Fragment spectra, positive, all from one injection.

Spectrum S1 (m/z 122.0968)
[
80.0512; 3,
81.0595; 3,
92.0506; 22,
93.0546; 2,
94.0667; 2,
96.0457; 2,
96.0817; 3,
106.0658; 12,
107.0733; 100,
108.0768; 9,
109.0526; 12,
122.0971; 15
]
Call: Formula candidates: C8H12N+ (40% of fragment height). Fragments with one fitting formula: 106.0658 C7H8N+. Retention time: 0.4 min.

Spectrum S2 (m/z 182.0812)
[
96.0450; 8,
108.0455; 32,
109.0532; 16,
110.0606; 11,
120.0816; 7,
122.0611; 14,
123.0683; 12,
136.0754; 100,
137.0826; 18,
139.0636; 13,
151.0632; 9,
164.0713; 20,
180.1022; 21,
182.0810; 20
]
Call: [M+H]+ of C9H11NO3, probably Tyrosine, NC(Cc1ccc(O)cc1)C(=O)O. A better scan would help confirm this. (p = 0.85). Retention time: 0.4 min.
Peak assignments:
- m/z 96.0450 C5H6NO+
- m/z 108.0455 C6H6NO+
- m/z 109.0532 C6H7NO+•
- m/z 110.0606 C6H8NO+
- m/z 120.0816 C8H10N+ phenylalanine immonium
- m/z 122.0611 C7H8NO+
- m/z 123.0683 C7H9NO+•
- m/z 136.0754 C8H10NO+ tyrosine immonium
- m/z 139.0636 C7H9NO2+•
- m/z 164.0713 C9H10NO2+
- m/z 182.0810 precursor
Candidates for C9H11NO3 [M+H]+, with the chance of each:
- Tyrosine, NC(Cc1ccc(O)cc1)C(=O)O: 0.85
- other: 0.15

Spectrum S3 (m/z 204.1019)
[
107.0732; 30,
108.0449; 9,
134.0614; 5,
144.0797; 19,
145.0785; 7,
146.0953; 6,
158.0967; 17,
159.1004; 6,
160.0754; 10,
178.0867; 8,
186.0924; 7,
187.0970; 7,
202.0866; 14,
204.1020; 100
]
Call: Best ion formula, uncertain: C12H14NO2+. This spectrum alone may not be enough to confirm it. (p = 0.77). Retention time: 0.4 min.
Peak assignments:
- m/z 107.0732 C7H9N+•
- m/z 108.0449 C6H6NO+
- m/z 158.0967 C11H12N+
- m/z 160.0754 C10H10NO+
- m/z 178.0867 C10H12NO2+
- m/z 186.0924 C12H12NO+
- m/z 204.1020 precursor

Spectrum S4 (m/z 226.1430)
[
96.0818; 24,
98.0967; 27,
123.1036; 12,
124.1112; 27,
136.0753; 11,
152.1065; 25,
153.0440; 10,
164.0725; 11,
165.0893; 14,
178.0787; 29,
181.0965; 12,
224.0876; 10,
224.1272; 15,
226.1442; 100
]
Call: Best ion formula, uncertain: C12H20NO3+. This spectrum alone may not be enough to confirm it. (p = 0.80). Retention time: 0.4 min.
Peak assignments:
- m/z 96.0818 C6H10N+
- m/z 98.0967 C6H12N+
- m/z 124.1112 C8H14N+
- m/z 136.0753 C8H10NO+
- m/z 152.1065 C9H14NO+
- m/z 226.1442 precursor

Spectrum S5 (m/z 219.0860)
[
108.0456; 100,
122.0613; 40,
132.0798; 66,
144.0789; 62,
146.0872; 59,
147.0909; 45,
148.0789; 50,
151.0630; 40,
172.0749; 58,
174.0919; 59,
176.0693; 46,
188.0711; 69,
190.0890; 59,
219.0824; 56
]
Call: No annotation. Retention time: 0.6 min.

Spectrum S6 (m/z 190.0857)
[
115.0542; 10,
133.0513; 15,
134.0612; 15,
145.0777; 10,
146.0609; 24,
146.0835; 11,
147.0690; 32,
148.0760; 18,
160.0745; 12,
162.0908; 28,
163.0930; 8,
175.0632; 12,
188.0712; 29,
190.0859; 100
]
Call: Best ion formula, uncertain: C11H12NO2+. Retention time: 0.7 min.

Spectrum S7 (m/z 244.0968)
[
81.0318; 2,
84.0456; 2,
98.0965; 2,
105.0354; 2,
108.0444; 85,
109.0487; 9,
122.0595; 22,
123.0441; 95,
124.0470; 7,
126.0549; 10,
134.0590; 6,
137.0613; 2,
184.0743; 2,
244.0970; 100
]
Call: Ion C14H14NO3+, likely [M+H]+ of C14H13NO3; structure open. (p = 0.82). Retention time: 0.7 min.
Peak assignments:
- m/z 108.0444 C6H6NO+
- m/z 122.0595 C7H8NO+
- m/z 123.0441 C7H7O2+
- m/z 126.0549 C6H8NO2+
- m/z 244.0970 precursor

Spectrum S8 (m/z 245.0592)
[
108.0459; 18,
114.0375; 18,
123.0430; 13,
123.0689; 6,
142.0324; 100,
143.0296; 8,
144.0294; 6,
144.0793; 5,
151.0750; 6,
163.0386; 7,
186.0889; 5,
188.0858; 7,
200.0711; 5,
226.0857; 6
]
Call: Ion C9H13N2O4S+, likely [M+H]+ of C9H12N2O4S; structure open. Likely class: Carboxylic acids and derivatives. (p = 0.79). Retention time: 1.0 min.
Peak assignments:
- m/z 114.0375 C5H8NS+
- m/z 142.0324 C6H8NOS+
- m/z 144.0294 C5H6NO4+
- m/z 151.0750 C9H11O2+
- m/z 163.0386 C9H7O3+

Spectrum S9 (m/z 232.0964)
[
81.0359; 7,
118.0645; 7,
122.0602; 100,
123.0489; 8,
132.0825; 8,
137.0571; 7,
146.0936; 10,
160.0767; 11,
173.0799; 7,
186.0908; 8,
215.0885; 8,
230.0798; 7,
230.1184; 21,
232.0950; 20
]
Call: Best ion formula, uncertain: C13H14NO3+. (p = 0.75). Retention time: 1.0 min.
Peak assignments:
- m/z 118.0645 C8H8N+
- m/z 122.0602 C7H8NO+
- m/z 160.0767 C10H10NO+
- m/z 186.0908 C12H12NO+
- m/z 232.0950 precursor

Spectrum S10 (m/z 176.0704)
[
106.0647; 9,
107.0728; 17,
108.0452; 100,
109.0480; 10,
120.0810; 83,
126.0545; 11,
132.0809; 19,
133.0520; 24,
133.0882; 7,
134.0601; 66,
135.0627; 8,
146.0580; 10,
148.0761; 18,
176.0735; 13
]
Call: Ion C10H10NO2+, likely [M+H]+ of C10H9NO2; structure open. (p = 0.80). Retention time: 1.2 min.
Peak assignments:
- m/z 106.0647 C7H8N+
- m/z 107.0728 C7H9N+•
- m/z 108.0452 C6H6NO+
- m/z 120.0810 C8H10N+
- m/z 126.0545 C6H8NO2+
- m/z 132.0809 C9H10N+
- m/z 133.0520 C8H7NO+•
- m/z 134.0601 C8H8NO+
- m/z 148.0761 C9H10NO+

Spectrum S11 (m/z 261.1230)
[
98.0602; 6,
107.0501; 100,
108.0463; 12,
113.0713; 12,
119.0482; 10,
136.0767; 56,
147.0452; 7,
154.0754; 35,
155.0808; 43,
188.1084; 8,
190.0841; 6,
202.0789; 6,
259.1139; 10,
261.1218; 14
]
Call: Tentatively cyclo(tyrosyl-prolyl), O=C1NC(Cc2ccc(O)cc2)C(=O)N2CCCC12 or a related isomer (C14H16N2O3, [M+H]+). A better scan would help confirm this. (p = 0.66). Retention time: 1.4 min.
Peak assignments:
- m/z 98.0602 C5H8NO+
- m/z 107.0501 C7H7O+
- m/z 113.0713 C5H9N2O+
- m/z 119.0482 C8H7O+
- m/z 136.0767 C8H10NO+
- m/z 155.0808 C7H11N2O2+
- m/z 261.1218 precursor
Candidates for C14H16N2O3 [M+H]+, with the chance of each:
- cyclo(tyrosyl-prolyl), O=C1NC(Cc2ccc(O)cc2)C(=O)N2CCCC12: 0.66
- O=C1NC2CCCN(C2=O)C1Cc1ccc(O)cc1: 0.03
- other: 0.31

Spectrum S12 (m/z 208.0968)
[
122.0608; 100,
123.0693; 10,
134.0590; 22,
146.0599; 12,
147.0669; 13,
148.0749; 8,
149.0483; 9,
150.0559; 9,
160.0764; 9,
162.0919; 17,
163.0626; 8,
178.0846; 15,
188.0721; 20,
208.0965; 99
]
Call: Best ion formula, uncertain: C11H14NO3+. This spectrum alone may not be enough to confirm it. (p = 0.80). Retention time: 1.5 min.
Peak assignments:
- m/z 122.0608 C7H8NO+
- m/z 146.0599 C9H8NO+
- m/z 148.0749 C9H10NO+
- m/z 150.0559 C8H8NO2+
- m/z 160.0764 C10H10NO+
- m/z 162.0919 C10H12NO+
- m/z 208.0965 precursor

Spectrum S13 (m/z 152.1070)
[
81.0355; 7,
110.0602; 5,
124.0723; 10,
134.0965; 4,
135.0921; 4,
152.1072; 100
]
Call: Ion C9H14NO+, likely [M+H]+ of C9H13NO; structure open. Retention time: 1.5 min.

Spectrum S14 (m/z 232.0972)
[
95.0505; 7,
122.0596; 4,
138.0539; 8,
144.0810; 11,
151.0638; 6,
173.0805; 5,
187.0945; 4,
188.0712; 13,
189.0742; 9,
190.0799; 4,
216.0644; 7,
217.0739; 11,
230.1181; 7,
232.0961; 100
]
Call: Best ion formula, uncertain: C13H14NO3+. This spectrum alone may not be enough to confirm it. Retention time: 1.5 min.

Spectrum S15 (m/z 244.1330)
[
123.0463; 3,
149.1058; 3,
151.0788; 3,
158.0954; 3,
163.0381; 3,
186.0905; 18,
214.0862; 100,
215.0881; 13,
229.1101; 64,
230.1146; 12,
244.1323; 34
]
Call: Formula candidates: C15H18NO2+ (48% of fragment height). If right, neutral C15H17NO2, [M+H]+. Retention time: 1.6 min.

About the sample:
Source given for the study: food metagenome
Instrument: maXis
Study design: Global FoodOmics survey of fruit and vegetable metabolomes from many different foods, extracted with ethanol and profiled by untargeted LC-MS/MS. Each food item is a separate sample, with blanks and a standard mix as controls.
Preparation in this study: Standard ethanol extraction; C18 reversed-phase UHPLC; Bruker maXis Impact QTOF, positive polarity data-dependent LC-MS/MS.
Method: dilution 1x
Extract: ethanol
Material: AA Kenyan coffee beans raw
Dataset: GFOP - Food - Plate16 fruit/veg
